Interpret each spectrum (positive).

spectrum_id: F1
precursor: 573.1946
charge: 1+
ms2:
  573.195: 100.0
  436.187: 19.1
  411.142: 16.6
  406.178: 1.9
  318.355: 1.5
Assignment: Tentative composition C27H34NaO12+. Observed at 5.0 min.
Peaks: 573.195 = C27H34NaO12+ precursor; 436.187 = C24H29NaO6+•; 411.142 = C21H24NaO7+; 406.178 = C25H26O5+•

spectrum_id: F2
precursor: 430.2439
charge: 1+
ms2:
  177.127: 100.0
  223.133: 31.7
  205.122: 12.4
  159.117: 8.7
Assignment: Tentative composition C21H36NO8+. This scan alone may not settle the call. Observed at 5.1 min.
Peaks: 223.133 = C13H19O3+; 205.122 = C13H17O2+; 177.127 = C12H17O+; 159.117 = C12H15+

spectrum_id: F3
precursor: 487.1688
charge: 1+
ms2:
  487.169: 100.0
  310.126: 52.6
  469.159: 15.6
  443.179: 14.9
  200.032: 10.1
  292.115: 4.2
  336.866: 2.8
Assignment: Ion C22H28N2NaO9+, likely [M+Na]+ of C22H28N2O9; structure open. Observed at 5.1 min.
Peaks: 487.169 = C22H28N2NaO9+ precursor; 469.159 = C22H26N2NaO8+ (H2O lost); 443.179 = C21H28N2NaO7+ (CO2 lost); 310.126 = C13H21NNaO6+; 292.115 = C13H19NNaO5+; 200.032 = C9H7NNaO3+

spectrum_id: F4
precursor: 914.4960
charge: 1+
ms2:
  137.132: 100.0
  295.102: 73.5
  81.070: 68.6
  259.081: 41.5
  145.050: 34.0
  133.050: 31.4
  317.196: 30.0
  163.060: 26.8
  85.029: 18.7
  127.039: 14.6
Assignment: Tentative composition C42H76NO20+. Observed at 5.1 min.
Peaks: 317.196 = C16H29O6+; 295.102 = C11H19O9+; 259.081 = C11H15O7+; 163.060 = C6H11O5+; 145.050 = C6H9O4+; 137.132 = C10H17+; 133.050 = C5H9O4+; 127.039 = C6H7O3+; 85.029 = C4H5O2+; 81.070 = C6H9+

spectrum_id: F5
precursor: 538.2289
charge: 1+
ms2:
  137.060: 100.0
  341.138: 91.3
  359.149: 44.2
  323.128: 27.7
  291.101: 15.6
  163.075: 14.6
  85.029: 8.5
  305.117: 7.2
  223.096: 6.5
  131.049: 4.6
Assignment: Tentatively Matairesinoside, COc1cc(CC2COC(=O)C2Cc2ccc(OC3OC(CO)C(O)C(O)C3O)c(OC)c2)ccc1O or a related isomer (C26H32O11, [M+NH4]+). Observed at 5.0 min.
Structure candidates for C26H32O11 [M+NH4]+, most likely first: Matairesinoside, COc1cc(CC2COC(=O)C2Cc2ccc(OC3OC(CO)C(O)C(O)C3O)c(OC)c2)ccc1O, p=0.53; Styraxlignolide d, COc1cc(CC2C(=O)OCC2Cc2ccc(OC3OC(CO)C(O)C(O)C3O)c(OC)c2)ccc1O, p=0.08; not listed, p=0.39
Peaks: 359.149 = C20H23O6+; 341.138 = C20H21O5+; 291.101 = C19H15O3+; 223.096 = C12H15O4+; 163.075 = C10H11O2+; 137.060 = C8H9O2+; 131.049 = C9H7O+; 85.029 = C4H5O2+

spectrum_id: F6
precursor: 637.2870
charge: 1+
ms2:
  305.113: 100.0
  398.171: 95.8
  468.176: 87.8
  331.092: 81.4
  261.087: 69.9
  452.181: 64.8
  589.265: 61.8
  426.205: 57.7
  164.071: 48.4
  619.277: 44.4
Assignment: Ranked ion formulas (unconfirmed): C33H41N4O9+ (97% of fragment height). Precursor loses H2O to 619.277. Observed at 5.0 min.

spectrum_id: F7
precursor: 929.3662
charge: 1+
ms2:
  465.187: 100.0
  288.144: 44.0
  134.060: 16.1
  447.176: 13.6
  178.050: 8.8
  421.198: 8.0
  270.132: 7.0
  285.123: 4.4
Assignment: Tentative composition C44H57N4O18+. Another ion of the same compound would help confirm this. Observed at 5.1 min.
Peaks: 421.198 = C21H29N2O7+; 288.144 = C13H22NO6+; 285.123 = C16H17N2O3+; 178.050 = C9H8NO3+; 134.060 = C8H8NO+

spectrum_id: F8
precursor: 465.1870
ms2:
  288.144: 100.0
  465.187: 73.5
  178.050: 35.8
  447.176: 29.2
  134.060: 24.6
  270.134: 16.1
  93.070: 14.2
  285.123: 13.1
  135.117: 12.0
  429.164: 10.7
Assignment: Ion C22H29N2O9+, likely [M+H]+ of C22H28N2O9; structure open. This scan alone may not settle the call. Observed at 4.9 min.
Peaks: 465.187 = C22H29N2O9+ precursor; 447.176 = C22H27N2O8+ (H2O lost); 288.144 = C13H22NO6+; 285.123 = C16H17N2O3+; 270.134 = C13H20NO5+; 178.050 = C9H8NO3+; 135.117 = C10H15+; 134.060 = C8H8NO+; 93.070 = C7H9+

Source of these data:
Source: Sequoiadendron giganteum
Acquired on: Orbitrap Fusion
Run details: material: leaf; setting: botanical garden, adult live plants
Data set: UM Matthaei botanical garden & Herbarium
Keywords: Plant peptides
